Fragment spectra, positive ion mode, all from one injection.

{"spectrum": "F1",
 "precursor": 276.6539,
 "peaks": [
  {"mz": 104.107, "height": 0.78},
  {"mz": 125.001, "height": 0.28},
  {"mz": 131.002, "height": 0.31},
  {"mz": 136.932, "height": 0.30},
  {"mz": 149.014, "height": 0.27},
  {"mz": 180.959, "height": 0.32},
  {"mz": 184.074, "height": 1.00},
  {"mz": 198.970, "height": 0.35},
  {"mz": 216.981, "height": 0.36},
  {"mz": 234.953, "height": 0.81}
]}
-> Reads as inorganic or metal-containing ion. A better scan would help confirm this. (p = 0.60). RT = 385 s

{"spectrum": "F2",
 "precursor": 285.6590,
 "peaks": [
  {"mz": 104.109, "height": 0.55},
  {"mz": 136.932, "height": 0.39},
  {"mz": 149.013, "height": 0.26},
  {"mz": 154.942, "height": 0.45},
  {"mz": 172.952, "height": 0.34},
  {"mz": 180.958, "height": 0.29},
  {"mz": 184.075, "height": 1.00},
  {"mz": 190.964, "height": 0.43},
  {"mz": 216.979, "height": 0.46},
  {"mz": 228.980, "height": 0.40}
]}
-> Reads as inorganic or metal-containing ion. A better scan would help confirm this. (p = 0.72). RT = 385 s

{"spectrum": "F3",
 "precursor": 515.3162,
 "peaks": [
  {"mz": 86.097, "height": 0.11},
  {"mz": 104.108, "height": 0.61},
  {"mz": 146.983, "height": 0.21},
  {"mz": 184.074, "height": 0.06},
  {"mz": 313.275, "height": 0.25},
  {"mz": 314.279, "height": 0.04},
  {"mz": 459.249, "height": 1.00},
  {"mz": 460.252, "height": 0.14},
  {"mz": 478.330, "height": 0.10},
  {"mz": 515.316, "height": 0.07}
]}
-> Not annotated. RT = 388 s

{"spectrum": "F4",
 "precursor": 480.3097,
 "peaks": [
  {"mz": 86.097, "height": 0.11, "ion": "C5H12N+"},
  {"mz": 98.985, "height": 0.05, "ion": "H4O4P+"},
  {"mz": 104.108, "height": 0.75, "ion": "C5H14NO+"},
  {"mz": 125.001, "height": 0.22, "ion": "C2H6O4P+"},
  {"mz": 184.074, "height": 0.75, "ion": "C5H15NO4P+"},
  {"mz": 240.098, "height": 0.07},
  {"mz": 265.254, "height": 0.09, "ion": "C18H33O+"},
  {"mz": 308.295, "height": 0.11, "ion": "C20H38NO+"},
  {"mz": 339.289, "height": 1.00},
  {"mz": 340.295, "height": 0.27}
]}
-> Ion formula C23H47NO7P+; adduct and structure open. Likely class: Glycerophospholipids. A better scan would help confirm this. (p = 0.98). RT = 397 s

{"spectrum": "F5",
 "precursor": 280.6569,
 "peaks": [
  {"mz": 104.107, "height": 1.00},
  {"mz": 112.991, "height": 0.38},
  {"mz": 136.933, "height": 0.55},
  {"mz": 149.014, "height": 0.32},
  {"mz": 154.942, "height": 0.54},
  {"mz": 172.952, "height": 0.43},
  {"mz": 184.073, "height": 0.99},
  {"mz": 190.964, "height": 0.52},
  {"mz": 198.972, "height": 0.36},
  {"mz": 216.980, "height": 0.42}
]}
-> Reads as inorganic or metal-containing ion. A better scan would help confirm this. (p = 0.64). RT = 400 s

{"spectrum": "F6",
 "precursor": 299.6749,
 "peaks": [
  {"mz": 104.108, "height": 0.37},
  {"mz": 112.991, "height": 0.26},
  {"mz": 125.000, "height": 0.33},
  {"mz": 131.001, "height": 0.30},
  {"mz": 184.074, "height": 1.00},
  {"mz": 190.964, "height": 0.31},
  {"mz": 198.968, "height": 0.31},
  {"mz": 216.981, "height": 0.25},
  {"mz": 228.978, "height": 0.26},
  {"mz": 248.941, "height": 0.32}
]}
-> Unassigned. RT = 425 s

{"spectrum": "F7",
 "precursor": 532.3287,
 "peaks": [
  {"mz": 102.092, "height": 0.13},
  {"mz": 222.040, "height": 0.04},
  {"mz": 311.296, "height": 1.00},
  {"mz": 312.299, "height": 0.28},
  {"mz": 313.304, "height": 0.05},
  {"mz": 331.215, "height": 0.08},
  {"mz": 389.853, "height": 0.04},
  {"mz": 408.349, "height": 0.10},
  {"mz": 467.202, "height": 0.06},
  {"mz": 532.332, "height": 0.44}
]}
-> Ranked ion formulas (unconfirmed): C30H46NO7+ (66% of fragment height). RT = 445 s

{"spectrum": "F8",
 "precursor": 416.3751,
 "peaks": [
  {"mz": 114.091, "height": 0.07},
  {"mz": 132.103, "height": 0.74, "ion": "C6H14NO2+"},
  {"mz": 133.106, "height": 0.09},
  {"mz": 150.113, "height": 0.04, "ion": "C6H16NO3+"},
  {"mz": 311.297, "height": 1.00, "ion": "C20H39O2+"},
  {"mz": 312.301, "height": 0.25},
  {"mz": 337.203, "height": 0.04},
  {"mz": 339.222, "height": 0.07},
  {"mz": 357.234, "height": 0.05},
  {"mz": 416.374, "height": 0.29, "ion": "C24H50NO4+ (precursor)"}
]}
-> Tentatively CCCCCCCCCCCCCCCCCC(=O)OCCN(CCO)CCO or a related isomer (C24H49NO4, [M+H]+). Likely class: Fatty Acyls. (p = 0.61). RT = 446 s.
Structure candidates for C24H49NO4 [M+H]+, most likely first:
- CCCCCCCCCCCCCCCCCC(=O)OCCN(CCO)CCO, p=0.61
- something else, p=0.39

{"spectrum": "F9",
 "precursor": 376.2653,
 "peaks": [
  {"mz": 86.060, "height": 0.18, "ion": "C4H8NO+"},
  {"mz": 117.069, "height": 0.32},
  {"mz": 119.087, "height": 0.30},
  {"mz": 131.087, "height": 0.13, "ion": "C10H11+"},
  {"mz": 143.085, "height": 0.12, "ion": "C11H11+"},
  {"mz": 145.102, "height": 1.00, "ion": "C11H13+"},
  {"mz": 159.119, "height": 0.68, "ion": "C12H15+"},
  {"mz": 160.121, "height": 0.11},
  {"mz": 185.134, "height": 0.11, "ion": "C14H17+"},
  {"mz": 376.266, "height": 0.13, "ion": "C26H34NO+ (precursor)"}
]}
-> Likely formula C26H33NO ([M+H]+, ion C26H34NO+). A better scan would help confirm this. (p = 0.82). RT = 448 s

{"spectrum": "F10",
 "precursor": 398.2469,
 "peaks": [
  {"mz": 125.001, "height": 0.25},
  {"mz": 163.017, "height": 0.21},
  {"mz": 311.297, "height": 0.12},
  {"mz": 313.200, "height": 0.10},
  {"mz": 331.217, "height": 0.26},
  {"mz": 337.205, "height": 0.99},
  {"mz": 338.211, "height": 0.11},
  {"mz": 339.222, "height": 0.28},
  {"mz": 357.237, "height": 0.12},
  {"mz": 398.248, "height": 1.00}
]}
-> Ion formula C26H33NNaO+; adduct and structure open. This ion alone may not settle the call. Some main peaks are unassigned, so the spectrum may be mixed. RT = 449 s

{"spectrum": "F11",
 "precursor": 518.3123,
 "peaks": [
  {"mz": 132.101, "height": 0.17},
  {"mz": 133.105, "height": 0.03},
  {"mz": 311.295, "height": 0.21, "ion": "C20H39O2+"},
  {"mz": 312.300, "height": 0.04},
  {"mz": 438.284, "height": 0.03},
  {"mz": 438.356, "height": 1.00, "ion": "C24H49NNaO4+ (loss of SO3)"},
  {"mz": 439.362, "height": 0.29},
  {"mz": 440.365, "height": 0.07}
]}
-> Likely formula C24H49NO7S ([M+Na]+, ion C24H49NNaO7S+). (p = 0.89). RT = 454 s.
Structure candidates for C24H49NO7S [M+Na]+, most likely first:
- CCCCCCCCCCCCCCCCCC(=O)OCCN(CCO)CCOS(=O)(=O)O (in silico), p=0.21
- something else, p=0.79

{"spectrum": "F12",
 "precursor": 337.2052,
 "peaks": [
  {"mz": 131.001, "height": 0.07, "ion": "C4H4ClN2O+"},
  {"mz": 171.036, "height": 0.05},
  {"mz": 319.196, "height": 0.18, "ion": "C19H28ClN2+ (loss of H2O)"},
  {"mz": 321.211, "height": 0.04},
  {"mz": 337.207, "height": 1.00, "ion": "C19H30ClN2O+ (precursor)"}
]}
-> Likely formula C19H29ClN2O ([M+H]+, ion C19H30ClN2O+). A better scan would help confirm this. (p = 0.72). RT = 483 s.
Structure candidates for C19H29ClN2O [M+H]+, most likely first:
- CN1CCN(CC(c2cccc(Cl)c2)C2(O)CCCCC2)CC1, p=0.37
- something else, p=0.63

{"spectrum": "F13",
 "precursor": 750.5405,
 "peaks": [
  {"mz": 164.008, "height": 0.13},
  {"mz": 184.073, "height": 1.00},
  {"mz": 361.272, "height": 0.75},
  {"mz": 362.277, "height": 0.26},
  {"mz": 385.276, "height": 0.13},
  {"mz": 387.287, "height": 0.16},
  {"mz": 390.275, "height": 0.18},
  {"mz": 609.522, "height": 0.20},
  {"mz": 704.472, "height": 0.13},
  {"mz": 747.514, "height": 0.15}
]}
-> Tentative composition C43H77NO7P+. A better scan would help confirm this. RT = 516 s

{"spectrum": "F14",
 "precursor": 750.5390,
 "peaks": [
  {"mz": 164.007, "height": 0.16},
  {"mz": 184.073, "height": 1.00, "ion": "C9H12O4+•"},
  {"mz": 185.078, "height": 0.14},
  {"mz": 203.181, "height": 0.12, "ion": "C15H23+"},
  {"mz": 361.273, "height": 0.95, "ion": "C21H38NaO3+"},
  {"mz": 362.275, "height": 0.23},
  {"mz": 387.288, "height": 0.25, "ion": "C23H40NaO3+"},
  {"mz": 390.278, "height": 0.19},
  {"mz": 609.522, "height": 0.17, "ion": "C39H70NaO3+"},
  {"mz": 747.511, "height": 0.15}
]}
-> Tentative composition C41H78NNaO7P+. This ion alone may not settle the call. (p = 0.66). RT = 521 s

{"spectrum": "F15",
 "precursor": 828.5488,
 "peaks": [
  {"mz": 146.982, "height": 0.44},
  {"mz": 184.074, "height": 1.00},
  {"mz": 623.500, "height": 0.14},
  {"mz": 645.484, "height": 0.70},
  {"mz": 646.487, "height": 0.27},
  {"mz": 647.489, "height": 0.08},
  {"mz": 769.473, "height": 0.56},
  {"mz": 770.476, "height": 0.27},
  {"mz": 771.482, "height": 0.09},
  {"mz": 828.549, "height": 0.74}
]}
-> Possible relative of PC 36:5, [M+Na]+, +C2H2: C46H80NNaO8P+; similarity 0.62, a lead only. RT = 524 s

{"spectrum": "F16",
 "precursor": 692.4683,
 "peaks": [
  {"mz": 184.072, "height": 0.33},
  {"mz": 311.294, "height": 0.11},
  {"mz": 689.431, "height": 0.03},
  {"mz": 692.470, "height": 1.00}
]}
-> Tentative composition C39H67NO7P+. A better scan would help confirm this. RT = 525 s

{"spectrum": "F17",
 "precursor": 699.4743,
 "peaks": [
  {"mz": 184.073, "height": 1.00, "ion": "C9H12O4+•"},
  {"mz": 311.294, "height": 0.08},
  {"mz": 339.288, "height": 0.12},
  {"mz": 674.430, "height": 0.04},
  {"mz": 699.476, "height": 0.47, "ion": "C37H68N2O8P+ (precursor)"}
]}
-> Tentative composition C37H68N2O8P+. RT = 534 s

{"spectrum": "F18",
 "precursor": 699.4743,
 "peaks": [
  {"mz": 184.073, "height": 0.88, "ion": "C5H15NO4P+"},
  {"mz": 226.950, "height": 0.03},
  {"mz": 311.293, "height": 0.12},
  {"mz": 312.300, "height": 0.04},
  {"mz": 339.289, "height": 0.14, "ion": "C21H39O3+"},
  {"mz": 674.101, "height": 0.03},
  {"mz": 696.651, "height": 0.03},
  {"mz": 699.474, "height": 1.00, "ion": "C37H68N2O8P+ (precursor)"}
]}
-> Tentative composition C37H68N2O8P+. RT = 536 s

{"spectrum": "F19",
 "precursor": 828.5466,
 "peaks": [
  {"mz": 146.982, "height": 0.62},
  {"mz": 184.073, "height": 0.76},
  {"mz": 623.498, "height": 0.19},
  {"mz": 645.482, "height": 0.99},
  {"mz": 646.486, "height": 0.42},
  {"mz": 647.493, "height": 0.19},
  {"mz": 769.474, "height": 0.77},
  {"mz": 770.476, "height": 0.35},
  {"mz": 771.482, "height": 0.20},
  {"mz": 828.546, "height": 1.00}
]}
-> Losses from the precursor: C3H9N to 769.474. RT = 537 s

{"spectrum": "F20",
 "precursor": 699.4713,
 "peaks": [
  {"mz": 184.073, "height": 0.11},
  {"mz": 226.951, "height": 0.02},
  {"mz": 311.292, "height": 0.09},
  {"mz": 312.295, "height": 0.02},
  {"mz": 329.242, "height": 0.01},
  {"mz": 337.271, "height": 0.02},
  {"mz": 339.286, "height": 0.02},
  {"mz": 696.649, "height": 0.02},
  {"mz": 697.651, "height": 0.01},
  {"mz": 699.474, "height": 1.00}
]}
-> Tentative composition C37H68N2O8P+. A better scan would help confirm this. RT = 541 s

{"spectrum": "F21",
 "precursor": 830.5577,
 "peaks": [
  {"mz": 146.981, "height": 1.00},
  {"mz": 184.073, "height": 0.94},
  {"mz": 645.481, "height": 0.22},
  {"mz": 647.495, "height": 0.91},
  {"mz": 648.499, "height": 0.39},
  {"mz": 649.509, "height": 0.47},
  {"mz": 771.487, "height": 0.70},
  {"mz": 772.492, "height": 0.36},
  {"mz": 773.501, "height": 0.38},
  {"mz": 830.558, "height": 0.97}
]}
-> Losses from the precursor: C3H9N to 771.487. RT = 552 s

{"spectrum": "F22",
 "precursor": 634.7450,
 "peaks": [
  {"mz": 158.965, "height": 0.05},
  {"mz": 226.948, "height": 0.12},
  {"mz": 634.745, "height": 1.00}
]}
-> Reads as inorganic or metal-containing ion. A better scan would help confirm this. (p = 0.78). RT = 557 s

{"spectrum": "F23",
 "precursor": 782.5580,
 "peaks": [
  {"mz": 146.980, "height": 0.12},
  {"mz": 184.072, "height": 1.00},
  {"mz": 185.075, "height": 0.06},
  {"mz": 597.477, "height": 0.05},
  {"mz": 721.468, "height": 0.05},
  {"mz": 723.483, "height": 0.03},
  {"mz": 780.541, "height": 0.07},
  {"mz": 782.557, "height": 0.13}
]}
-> Tentative composition C42H80NNaO8P+. The selected precursor is its M+2 isotope peak. (p = 0.75). RT = 566 s

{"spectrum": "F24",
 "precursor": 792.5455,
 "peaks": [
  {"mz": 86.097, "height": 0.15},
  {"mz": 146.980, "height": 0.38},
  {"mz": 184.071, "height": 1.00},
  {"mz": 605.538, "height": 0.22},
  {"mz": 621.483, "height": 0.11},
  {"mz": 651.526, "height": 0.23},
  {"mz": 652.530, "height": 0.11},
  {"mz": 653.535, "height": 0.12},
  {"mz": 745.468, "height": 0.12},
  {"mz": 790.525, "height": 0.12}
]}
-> Losses from the precursor: C2H8NO4P to 651.526. RT = 567 s

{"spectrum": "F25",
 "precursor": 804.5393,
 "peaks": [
  {"mz": 86.095, "height": 0.07},
  {"mz": 146.980, "height": 0.37, "ion": "C3HNO6+•"},
  {"mz": 184.071, "height": 1.00},
  {"mz": 599.493, "height": 0.10, "ion": "C35H67O7+"},
  {"mz": 621.478, "height": 0.43, "ion": "C37H65O7+"},
  {"mz": 622.478, "height": 0.19},
  {"mz": 745.467, "height": 0.40, "ion": "C39H70O11P+ (loss of C3H9N)"},
  {"mz": 746.471, "height": 0.19},
  {"mz": 780.539, "height": 0.07},
  {"mz": 804.538, "height": 0.52, "ion": "C42H79NO11P+ (precursor)"}
]}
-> Tentative composition C42H79NO11P+. This ion alone may not settle the call. (p = 0.58). RT = 573 s

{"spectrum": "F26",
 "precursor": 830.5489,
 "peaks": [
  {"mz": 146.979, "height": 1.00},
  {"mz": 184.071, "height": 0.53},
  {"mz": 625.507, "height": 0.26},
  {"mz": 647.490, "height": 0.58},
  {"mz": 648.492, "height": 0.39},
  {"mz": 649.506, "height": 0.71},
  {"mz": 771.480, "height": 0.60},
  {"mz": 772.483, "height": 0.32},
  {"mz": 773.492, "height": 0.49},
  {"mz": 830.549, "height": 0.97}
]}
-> Losses from the precursor: C3H9N to 771.480. RT = 583 s

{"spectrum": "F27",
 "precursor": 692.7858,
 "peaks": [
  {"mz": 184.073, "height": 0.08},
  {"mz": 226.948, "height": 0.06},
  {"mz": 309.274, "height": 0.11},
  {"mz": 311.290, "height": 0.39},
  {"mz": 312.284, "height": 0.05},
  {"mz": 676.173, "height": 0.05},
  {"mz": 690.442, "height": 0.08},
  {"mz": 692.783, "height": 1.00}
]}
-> Reads as inorganic or metal-containing ion. A better scan would help confirm this. (p = 0.78). RT = 589 s

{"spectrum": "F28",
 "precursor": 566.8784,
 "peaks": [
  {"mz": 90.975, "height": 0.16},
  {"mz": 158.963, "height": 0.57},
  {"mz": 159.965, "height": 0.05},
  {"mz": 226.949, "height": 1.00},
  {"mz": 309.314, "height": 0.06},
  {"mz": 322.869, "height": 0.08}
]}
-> Reads as inorganic or metal-containing ion. (p = 0.80). RT = 599 s

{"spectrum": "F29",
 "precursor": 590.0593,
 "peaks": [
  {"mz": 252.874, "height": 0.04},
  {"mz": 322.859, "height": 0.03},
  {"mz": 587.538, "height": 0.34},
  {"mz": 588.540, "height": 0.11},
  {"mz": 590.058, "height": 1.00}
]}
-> Reads as inorganic or metal-containing ion. (p = 0.80). RT = 615 s

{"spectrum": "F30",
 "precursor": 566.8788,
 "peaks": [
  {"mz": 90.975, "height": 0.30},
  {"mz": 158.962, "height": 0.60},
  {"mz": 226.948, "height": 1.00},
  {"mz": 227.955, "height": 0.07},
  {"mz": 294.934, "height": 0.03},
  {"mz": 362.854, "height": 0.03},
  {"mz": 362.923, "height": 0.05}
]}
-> Reads as inorganic or metal-containing ion. (p = 0.80). RT = 621 s

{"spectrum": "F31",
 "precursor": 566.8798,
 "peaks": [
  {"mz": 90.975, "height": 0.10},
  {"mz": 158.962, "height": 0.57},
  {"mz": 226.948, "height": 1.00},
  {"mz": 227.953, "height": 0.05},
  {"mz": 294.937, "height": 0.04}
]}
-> Reads as inorganic or metal-containing ion. (p = 0.80). RT = 626 s

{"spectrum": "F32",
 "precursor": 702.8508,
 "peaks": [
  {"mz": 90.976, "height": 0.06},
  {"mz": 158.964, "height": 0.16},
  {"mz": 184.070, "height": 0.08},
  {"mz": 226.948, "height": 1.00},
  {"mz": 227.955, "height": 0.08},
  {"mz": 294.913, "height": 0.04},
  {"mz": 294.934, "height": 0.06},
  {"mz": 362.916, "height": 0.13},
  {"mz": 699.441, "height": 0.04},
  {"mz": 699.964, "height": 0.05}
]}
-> Probably not a sample metabolite as such: salt cluster ion, C7H14O21P2Na9+. (p = 0.82). RT = 626 s

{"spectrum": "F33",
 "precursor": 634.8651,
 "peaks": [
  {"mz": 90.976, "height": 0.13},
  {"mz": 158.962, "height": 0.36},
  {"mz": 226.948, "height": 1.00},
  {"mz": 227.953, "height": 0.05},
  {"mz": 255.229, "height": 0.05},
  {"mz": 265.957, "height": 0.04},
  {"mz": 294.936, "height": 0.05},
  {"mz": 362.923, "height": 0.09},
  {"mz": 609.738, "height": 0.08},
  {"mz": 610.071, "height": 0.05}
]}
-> Reads as inorganic or metal-containing ion. (p = 0.80). RT = 627 s

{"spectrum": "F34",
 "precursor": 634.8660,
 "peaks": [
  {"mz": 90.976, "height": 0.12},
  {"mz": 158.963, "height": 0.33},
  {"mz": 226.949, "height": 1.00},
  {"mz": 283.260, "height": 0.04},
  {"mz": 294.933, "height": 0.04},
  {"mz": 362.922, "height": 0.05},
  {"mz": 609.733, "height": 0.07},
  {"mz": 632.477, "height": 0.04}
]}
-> Reads as inorganic or metal-containing ion. (p = 0.80). RT = 631 s

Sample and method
Organism: Mus musculus
MS platform: impact
Preparation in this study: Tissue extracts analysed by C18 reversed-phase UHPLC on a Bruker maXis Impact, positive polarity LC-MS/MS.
Sample metadata: material: cervix; treatment: GBS colonization; method: C18 RP-UHPLC positive maXis Impact
MassIVE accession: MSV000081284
